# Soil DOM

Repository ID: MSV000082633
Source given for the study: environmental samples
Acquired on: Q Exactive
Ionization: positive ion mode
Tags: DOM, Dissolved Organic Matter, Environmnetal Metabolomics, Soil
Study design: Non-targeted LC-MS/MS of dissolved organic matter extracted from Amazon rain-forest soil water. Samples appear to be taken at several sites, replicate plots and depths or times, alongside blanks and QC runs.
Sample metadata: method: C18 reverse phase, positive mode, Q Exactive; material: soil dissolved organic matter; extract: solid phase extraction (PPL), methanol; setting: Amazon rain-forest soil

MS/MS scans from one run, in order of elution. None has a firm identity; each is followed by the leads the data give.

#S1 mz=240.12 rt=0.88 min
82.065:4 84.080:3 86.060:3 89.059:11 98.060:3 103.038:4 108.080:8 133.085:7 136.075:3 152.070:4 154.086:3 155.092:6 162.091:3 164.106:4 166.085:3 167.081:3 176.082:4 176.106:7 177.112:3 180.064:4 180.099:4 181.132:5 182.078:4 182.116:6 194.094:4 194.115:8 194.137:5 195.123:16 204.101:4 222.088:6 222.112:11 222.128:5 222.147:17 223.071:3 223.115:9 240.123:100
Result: Small ions: 167.081 C8H11N2O2+, 155.092 C6H11N4O+, 133.085 C6H13O3+, 103.038 C4H7O3+, 98.060 C5H8NO+, 89.059 C4H9O2+, 86.060 C4H8NO+, 84.080 C5H10N+, 82.065 C5H8N+.

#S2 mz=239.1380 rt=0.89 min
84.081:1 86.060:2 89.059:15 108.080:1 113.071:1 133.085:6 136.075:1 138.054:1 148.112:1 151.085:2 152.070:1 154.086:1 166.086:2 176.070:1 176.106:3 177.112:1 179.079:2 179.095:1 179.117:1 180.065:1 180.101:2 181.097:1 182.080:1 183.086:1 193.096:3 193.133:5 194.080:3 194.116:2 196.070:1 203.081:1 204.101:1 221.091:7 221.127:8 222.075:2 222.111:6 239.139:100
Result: Small ions: 166.086 C9H12NO2+, 154.086 C8H12NO2+, 152.070 C8H10NO2+, 148.112 C10H14N+, 138.054 C7H8NO2+, 136.075 C8H10NO+, 133.085 C6H13O3+, 113.071 C5H9N2O+, 108.080 C7H10N+, 89.059 C4H9O2+, 86.060 C4H8NO+, 84.081 C5H10N+.

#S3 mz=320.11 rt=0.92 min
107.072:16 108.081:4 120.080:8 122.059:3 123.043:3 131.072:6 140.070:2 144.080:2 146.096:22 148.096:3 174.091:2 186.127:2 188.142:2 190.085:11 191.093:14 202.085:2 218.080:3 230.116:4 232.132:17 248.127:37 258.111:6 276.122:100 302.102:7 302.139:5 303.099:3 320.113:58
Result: Small ions: 146.096 C10H12N+, 120.080 C8H10N+.

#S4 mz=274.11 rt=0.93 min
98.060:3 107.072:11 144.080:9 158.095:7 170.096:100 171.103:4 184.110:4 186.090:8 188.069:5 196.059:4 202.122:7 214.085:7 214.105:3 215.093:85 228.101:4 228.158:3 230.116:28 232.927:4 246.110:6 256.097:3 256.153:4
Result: Small ions: 170.096 C12H12N+, 158.095 C11H12N+, 144.080 C10H10N+.

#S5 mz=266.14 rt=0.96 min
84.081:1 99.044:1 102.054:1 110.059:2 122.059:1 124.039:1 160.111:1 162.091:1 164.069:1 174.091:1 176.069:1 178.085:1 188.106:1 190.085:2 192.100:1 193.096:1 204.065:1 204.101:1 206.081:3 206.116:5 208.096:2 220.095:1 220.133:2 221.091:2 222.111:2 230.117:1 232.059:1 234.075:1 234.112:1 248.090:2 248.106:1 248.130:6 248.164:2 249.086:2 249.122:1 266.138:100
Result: Small ions: 160.111 C11H14N+, 110.059 C6H8NO+, 102.054 C4H8NO2+, 99.044 C5H7O2+, 84.081 C5H10N+.

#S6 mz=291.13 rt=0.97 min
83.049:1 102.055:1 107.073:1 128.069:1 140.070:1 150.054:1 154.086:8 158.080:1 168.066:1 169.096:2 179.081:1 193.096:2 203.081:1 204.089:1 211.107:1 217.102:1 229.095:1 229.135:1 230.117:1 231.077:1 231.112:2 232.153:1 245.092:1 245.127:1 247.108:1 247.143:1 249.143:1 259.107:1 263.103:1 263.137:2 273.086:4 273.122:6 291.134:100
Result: Small ions: 169.096 C8H13N2O2+, 158.080 C7H12NO3+, 154.086 C8H12NO2+, 140.070 C7H10NO2+, 102.055 C4H8NO2+, 83.049 C5H7O+.

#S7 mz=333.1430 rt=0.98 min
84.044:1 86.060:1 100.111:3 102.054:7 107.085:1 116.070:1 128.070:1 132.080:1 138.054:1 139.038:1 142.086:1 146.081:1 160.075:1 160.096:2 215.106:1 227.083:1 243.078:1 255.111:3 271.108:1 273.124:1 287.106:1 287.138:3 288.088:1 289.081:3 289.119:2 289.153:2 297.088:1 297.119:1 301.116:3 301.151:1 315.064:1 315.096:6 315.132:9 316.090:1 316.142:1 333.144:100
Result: Small ions: 160.096 C7H14NO3+, 146.081 C6H12NO3+, 139.038 C7H7O3+, 138.054 C7H8NO2+, 132.080 C9H10N+, 128.070 C6H10NO2+, 116.070 C5H10NO2+, 107.085 C8H11+, 102.054 C4H8NO2+, 100.111 C6H14N+, 86.060 C4H8NO+, 84.044 C4H6NO+.

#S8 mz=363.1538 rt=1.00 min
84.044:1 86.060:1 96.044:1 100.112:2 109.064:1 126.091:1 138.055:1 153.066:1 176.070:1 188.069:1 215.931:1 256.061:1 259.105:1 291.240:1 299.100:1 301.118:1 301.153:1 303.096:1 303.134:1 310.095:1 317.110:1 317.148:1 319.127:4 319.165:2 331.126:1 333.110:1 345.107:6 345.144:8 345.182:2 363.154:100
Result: Small ions: 153.066 C7H9N2O2+, 138.055 C7H8NO2+, 126.091 C7H12NO+, 100.112 C6H14N+, 96.044 C5H6NO+, 86.060 C4H8NO+, 84.044 C4H6NO+.

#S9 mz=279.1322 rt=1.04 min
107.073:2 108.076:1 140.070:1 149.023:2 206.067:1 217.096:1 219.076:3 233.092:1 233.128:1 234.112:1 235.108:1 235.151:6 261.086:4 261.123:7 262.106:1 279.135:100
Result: Small ions: 140.070 C7H10NO2+.

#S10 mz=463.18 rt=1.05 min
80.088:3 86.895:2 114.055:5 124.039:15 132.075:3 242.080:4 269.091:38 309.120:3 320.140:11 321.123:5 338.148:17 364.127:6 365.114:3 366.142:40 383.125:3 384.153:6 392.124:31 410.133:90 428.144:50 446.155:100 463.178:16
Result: Small ions: 124.039 C6H6NO2+, 114.055 C5H8NO2+.

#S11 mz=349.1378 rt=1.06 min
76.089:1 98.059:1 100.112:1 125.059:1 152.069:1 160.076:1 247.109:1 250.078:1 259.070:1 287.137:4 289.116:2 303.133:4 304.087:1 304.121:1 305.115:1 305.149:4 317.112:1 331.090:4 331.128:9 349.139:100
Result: Small ions: 125.059 C7H9O2+, 100.112 C6H14N+, 98.059 C5H8NO+.

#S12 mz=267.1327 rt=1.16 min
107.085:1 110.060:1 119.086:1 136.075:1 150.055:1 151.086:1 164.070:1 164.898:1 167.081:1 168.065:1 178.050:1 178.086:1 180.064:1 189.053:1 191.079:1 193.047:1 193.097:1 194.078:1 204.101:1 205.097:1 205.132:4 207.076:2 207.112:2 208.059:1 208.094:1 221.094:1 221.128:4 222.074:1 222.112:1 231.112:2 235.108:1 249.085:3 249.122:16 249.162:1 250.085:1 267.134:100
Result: Small ions: 168.065 C8H10NO3+, 167.081 C8H11N2O2+, 151.086 C8H11N2O+.

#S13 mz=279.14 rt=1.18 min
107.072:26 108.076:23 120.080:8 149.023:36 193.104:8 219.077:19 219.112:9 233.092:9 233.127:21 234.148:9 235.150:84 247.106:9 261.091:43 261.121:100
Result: No annotation.

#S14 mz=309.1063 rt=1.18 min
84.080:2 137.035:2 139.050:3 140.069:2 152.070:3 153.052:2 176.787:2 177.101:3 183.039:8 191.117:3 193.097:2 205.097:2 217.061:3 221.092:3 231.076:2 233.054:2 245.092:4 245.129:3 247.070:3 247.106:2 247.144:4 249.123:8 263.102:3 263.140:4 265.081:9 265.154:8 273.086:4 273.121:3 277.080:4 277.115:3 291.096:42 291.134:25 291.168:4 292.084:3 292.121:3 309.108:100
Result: Small ions: 152.070 C8H10NO2+, 139.050 C6H7N2O2+, 84.080 C5H10N+.

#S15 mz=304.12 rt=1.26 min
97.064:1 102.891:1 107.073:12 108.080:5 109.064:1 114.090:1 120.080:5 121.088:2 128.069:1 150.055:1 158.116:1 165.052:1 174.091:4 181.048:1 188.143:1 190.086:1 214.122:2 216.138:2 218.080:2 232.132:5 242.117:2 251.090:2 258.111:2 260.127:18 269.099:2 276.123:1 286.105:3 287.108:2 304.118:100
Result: Small ions: 120.080 C8H10N+, 114.090 C6H12NO+, 109.064 C7H9O+, 108.080 C7H10N+, 97.064 C6H9O+.

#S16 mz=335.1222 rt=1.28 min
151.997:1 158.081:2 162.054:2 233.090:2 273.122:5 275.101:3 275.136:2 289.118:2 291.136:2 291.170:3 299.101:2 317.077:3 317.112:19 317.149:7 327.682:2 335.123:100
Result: Small ions: 158.081 C7H12NO3+.
